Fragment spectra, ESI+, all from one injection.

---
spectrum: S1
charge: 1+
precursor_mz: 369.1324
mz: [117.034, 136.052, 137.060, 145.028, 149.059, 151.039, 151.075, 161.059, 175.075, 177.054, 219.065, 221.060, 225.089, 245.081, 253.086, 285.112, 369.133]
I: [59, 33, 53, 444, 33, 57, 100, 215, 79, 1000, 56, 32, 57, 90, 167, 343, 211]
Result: Likely curcumin, COc1cc(C=CC(=O)CC(=O)C=Cc2ccc(O)c(OC)c2)ccc1O (C21H20O6, [M+H]+). Retention 1572 s.
Fragment ions: 369.133 C21H21O6+ (precursor) | 253.086 C16H13O3+ | 245.081 C14H13O4+ from *C=CC(=O)CC(=O)C=Cc1ccc(O)c(OC)c1 | 219.065 C12H11O4+ from *C(=O)CC(=O)C=Cc1ccc(O)c(OC)c1 | 177.054 C10H9O3+ feruloyl acylium | 175.075 C11H11O2+ | 161.059 C10H9O2+ | 151.075 C9H11O2+ from *C=Cc1ccc(O)c(OC)c1 | 151.039 C8H7O3+ | 145.028 C9H5O2+ | 137.060 C8H9O2+ | 117.034 C8H5O+
Structure candidates for C21H20O6 [M+H]+, most likely first: curcumin, COc1cc(C=CC(=O)CC(=O)C=Cc2ccc(O)c(OC)c2)ccc1O 0.87 | not listed 0.13

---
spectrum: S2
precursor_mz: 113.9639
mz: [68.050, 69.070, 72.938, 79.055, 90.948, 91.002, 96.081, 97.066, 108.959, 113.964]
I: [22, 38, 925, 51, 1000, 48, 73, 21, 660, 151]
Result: Likely iron adduct ion: FeC2H4NO+. Retention 1575 s.

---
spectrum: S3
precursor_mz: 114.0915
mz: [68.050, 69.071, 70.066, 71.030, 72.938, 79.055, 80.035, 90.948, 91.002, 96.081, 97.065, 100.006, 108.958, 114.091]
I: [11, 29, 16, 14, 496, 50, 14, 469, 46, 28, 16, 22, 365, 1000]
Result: Tentative composition C6H12NO+. Some main peaks are unassigned, so the spectrum may be mixed. Retention 1576 s.

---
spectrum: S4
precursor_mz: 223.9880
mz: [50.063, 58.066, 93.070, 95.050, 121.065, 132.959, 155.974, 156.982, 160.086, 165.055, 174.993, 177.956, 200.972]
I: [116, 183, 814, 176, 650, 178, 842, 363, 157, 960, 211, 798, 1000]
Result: Reads as inorganic or metal-containing ion. A better scan would help confirm this. Retention 1580 s.

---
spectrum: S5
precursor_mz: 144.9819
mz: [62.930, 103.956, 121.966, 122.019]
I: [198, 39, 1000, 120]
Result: Reads as inorganic or metal-containing ion. Retention 1581 s.

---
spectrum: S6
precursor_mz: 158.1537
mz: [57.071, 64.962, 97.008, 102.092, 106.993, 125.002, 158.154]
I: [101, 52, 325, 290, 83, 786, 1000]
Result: Ion C9H20NO+, likely [M+H]+ of C9H19NO; structure open. Retention 1582 s.

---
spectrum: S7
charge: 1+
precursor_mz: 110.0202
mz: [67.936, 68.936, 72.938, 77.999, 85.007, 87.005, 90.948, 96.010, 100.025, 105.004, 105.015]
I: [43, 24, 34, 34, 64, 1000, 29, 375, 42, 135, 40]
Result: Likely magnesium adduct ion: MgC2H4N3O+. Retention 1585 s.

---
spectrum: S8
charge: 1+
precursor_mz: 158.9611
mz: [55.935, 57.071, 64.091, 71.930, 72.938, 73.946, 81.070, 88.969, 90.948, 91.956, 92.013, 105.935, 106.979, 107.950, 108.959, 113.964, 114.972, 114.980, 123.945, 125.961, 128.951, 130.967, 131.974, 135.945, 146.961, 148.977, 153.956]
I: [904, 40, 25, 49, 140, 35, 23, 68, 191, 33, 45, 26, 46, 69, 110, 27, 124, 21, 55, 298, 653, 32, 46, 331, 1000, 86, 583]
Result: Reads as inorganic or metal-containing ion. Retention 1588 s.

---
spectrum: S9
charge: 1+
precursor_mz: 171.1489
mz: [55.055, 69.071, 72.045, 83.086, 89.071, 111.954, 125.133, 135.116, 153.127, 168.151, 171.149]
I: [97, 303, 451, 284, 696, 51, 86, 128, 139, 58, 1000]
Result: [M+H]+ of C9H18N2O; best candidate, uncertain: 3-Cyclohexyl-1,1-dimethylurea, CN(C)C(=O)NC1CCCCC1. Retention 1591 s.
Fragment ions: 171.149 C9H19N2O+ (precursor) | 89.071 C3H9N2O+ (loss of C6H10) | 83.086 C6H11+ (loss of C3H8N2O) | 72.045 C3H6NO+ (loss of C6H13N) | 69.071 C5H9+ | 55.055 C4H7+
Structure candidates for C9H18N2O [M+H]+, most likely first: 3-Cyclohexyl-1,1-dimethylurea, CN(C)C(=O)NC1CCCCC1 0.61 | not listed 0.39

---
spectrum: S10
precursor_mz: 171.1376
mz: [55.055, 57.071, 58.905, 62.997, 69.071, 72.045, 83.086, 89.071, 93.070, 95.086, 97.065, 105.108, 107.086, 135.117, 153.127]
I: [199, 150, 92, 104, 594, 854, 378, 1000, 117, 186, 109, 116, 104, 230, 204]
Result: Ion C10H19O2+, likely [M+H]+ of C10H18O2; structure open. Retention 1593 s.
Fragment ions: 153.127 C10H17O+ (loss of H2O) | 135.117 C10H15+ (loss of 2 H2O) | 107.086 C8H11+ (loss of C2H8O2) | 97.065 C6H9O+ (loss of C4H10O) | 95.086 C7H11+ (loss of C3H8O2) | 93.070 C7H9+ (loss of C3H10O2) | 83.086 C6H11+ (loss of C4H8O2) | 69.071 C5H9+ | 57.071 C4H9+ | 55.055 C4H7+
Structure candidates for C10H18O2 [M+H]+, most likely first: 3-hexenyl butyrate, CCC=CCCOC(=O)CCC 0.24 | delta-Decalactone, CCCCCC1CCCC(=O)O1 0.10 | Citronellic acid, CC(C)=CCCC(C)CC(=O)O 0.06 | 3Z-Hexenyl isobutyrate, CCC=CCCOC(=O)C(C)C 0.04 | not listed 0.56

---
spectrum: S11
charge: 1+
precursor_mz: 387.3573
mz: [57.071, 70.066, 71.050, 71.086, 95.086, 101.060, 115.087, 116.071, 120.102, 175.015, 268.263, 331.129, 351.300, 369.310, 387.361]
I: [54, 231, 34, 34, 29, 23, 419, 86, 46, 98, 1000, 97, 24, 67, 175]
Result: Tentative composition C22H47N2O3+. A better scan would help confirm this. Retention 1596 s.

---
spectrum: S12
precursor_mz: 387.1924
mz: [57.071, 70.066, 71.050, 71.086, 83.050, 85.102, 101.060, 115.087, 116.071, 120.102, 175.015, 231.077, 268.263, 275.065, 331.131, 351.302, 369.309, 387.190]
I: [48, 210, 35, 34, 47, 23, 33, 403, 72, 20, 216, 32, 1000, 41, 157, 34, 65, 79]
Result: Neutral losses: C4H8 to 331.131. Low-mass fragments fit 116.071 C5H10NO2+, 115.087 C5H11N2O+. No formula scored well. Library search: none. Retention 1597 s.

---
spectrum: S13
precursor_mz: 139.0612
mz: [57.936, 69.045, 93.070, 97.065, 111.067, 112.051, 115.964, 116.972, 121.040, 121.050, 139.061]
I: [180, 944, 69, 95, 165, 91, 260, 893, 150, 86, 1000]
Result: Neutral losses: CO to 111.067. Low-mass fragments fit 121.050 C4H9O4+, 112.051 C4H6N3O+, 111.067 C4H7N4+, 97.065 C6H9O+, 93.070 C7H9+. No formula scored well. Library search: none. Retention 1599 s.

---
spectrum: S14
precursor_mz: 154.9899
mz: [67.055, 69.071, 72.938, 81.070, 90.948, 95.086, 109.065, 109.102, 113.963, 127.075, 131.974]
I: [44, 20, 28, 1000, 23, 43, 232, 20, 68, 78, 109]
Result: Reads as inorganic or metal-containing ion. A better scan would help confirm this. Retention 1600 s.

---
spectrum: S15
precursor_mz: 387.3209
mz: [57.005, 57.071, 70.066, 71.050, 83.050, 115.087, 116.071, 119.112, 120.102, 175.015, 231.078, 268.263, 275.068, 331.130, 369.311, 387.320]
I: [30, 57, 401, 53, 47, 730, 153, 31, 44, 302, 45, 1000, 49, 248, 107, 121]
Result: Ion C21H43N2O4+, likely [M+H]+ of C21H42N2O4; structure open. Retention 1600 s.

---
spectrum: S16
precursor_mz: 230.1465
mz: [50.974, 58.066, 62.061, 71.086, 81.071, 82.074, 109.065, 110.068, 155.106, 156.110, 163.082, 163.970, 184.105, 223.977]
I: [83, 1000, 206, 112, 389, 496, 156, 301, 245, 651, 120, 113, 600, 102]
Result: Ion formula C12H21O4+; adduct and structure open. The selected precursor is its M+1 isotope peak. Retention 1601 s.

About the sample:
MS platform: Q Exactive
This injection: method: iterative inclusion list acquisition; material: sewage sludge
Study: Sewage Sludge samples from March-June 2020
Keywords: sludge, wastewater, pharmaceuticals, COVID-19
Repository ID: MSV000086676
